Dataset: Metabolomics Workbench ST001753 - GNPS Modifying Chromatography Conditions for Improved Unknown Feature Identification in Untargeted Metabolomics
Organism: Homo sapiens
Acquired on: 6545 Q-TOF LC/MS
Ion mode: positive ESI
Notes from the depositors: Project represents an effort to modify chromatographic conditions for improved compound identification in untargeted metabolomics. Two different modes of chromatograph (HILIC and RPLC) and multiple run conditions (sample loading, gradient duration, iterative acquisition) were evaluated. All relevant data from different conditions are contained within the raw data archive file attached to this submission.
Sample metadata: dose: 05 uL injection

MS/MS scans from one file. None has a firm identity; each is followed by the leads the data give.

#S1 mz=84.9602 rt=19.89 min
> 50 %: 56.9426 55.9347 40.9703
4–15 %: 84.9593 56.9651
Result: Likely inorganic or metal-containing ion. Confidence 0.80.

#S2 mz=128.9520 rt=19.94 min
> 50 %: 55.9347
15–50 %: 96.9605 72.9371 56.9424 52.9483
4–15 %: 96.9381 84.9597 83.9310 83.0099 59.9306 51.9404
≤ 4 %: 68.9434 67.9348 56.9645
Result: Likely inorganic or metal-containing ion. Confidence 0.80.

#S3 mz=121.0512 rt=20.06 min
> 50 %: 121.0510 [precursor] 94.0402 [C4H4N3+ (loss of HCN)]
4–15 %: 67.0296 [C3H3N2+ (loss of C2H2N2)] 52.0183 [C3H2N+ (loss of C2H3N3)]
≤ 4 %: 92.8998 91.0528 79.9397 60.9870 44.9923 40.0199
Result: [M+H]+ of C5H4N4, probably Purine, c1ncc2nc[nH]c2n1. Likely class: Diazines. Confidence 0.80.
Ranked candidates for C5H4N4 [M+H]+: Purine, c1ncc2nc[nH]c2n1, p=80%; 4-aminopyrimidine-5-carbonitrile, N#Cc1cncnc1N, p=4%; 1H-pyrrolo[2,3-d]imidazol-5-imine, N=C1C=c2[nH]cnc2=N1, p=3%; none of these, p=13%

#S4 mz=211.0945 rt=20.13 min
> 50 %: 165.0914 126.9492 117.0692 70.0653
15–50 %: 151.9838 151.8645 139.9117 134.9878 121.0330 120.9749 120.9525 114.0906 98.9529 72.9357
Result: By mass alone: 70.0653 C4H8N+. Often a marker: 70.0653 (proline immonium); isomers are possible. No confident formula. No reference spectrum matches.

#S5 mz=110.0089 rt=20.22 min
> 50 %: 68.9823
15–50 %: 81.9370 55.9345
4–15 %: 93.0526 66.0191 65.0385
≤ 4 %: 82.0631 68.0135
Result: Likely inorganic or metal-containing ion. Confidence 0.80.

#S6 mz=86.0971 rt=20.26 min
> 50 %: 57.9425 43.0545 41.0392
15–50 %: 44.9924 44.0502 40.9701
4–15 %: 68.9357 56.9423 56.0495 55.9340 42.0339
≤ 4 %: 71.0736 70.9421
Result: Losses from the precursor: C3H6 to 44.0502, C2H7N to 41.0392. By mass alone: 56.0495 C3H6N+, 43.0545 C3H7+, 42.0339 C2H4N+. No confident formula. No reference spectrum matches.

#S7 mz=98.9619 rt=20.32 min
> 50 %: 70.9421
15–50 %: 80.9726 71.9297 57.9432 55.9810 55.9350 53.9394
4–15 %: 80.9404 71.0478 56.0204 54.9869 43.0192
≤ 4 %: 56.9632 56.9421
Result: Likely inorganic or metal-containing ion. Confidence 0.80.

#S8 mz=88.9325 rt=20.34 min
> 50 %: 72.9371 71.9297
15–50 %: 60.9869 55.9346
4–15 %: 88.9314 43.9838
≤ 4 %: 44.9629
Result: Likely inorganic or metal-containing ion. Confidence 0.80.

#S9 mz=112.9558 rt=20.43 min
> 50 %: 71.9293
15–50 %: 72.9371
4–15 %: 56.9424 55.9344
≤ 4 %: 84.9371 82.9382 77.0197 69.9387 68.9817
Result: Likely inorganic or metal-containing ion. Confidence 0.80.

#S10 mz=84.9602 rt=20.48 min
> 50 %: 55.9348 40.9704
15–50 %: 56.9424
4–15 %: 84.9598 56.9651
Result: Likely inorganic or metal-containing ion. Confidence 0.80.

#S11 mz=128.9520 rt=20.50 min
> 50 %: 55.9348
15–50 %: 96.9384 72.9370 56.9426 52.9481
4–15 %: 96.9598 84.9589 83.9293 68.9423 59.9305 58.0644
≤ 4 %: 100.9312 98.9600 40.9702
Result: Likely inorganic or metal-containing ion. Confidence 0.80.

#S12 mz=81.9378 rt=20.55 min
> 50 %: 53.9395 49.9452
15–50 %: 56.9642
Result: Likely inorganic or metal-containing ion. Confidence 0.80.

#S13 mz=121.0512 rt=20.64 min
> 50 %: 121.0506 [precursor] 94.0402 [C4H4N3+ (loss of HCN)]
4–15 %: 67.0295 [C3H3N2+ (loss of C2H2N2)] 52.0187 [C3H2N+ (loss of C2H3N3)]
≤ 4 %: 43.0297 40.0190
Result: [M+H]+ of C5H4N4, probably Purine, c1ncc2nc[nH]c2n1. Confidence 0.86.
Ranked candidates for C5H4N4 [M+H]+: Purine, c1ncc2nc[nH]c2n1, p=86%; none of these, p=14%

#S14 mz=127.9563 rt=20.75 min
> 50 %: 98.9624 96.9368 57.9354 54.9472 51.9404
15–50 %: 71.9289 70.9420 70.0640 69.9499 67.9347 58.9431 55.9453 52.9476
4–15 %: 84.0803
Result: Likely inorganic or metal-containing ion. Confidence 0.80.

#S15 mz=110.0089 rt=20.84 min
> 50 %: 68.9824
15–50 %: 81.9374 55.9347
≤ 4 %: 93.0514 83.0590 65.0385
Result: Likely inorganic or metal-containing ion. Confidence 0.80.
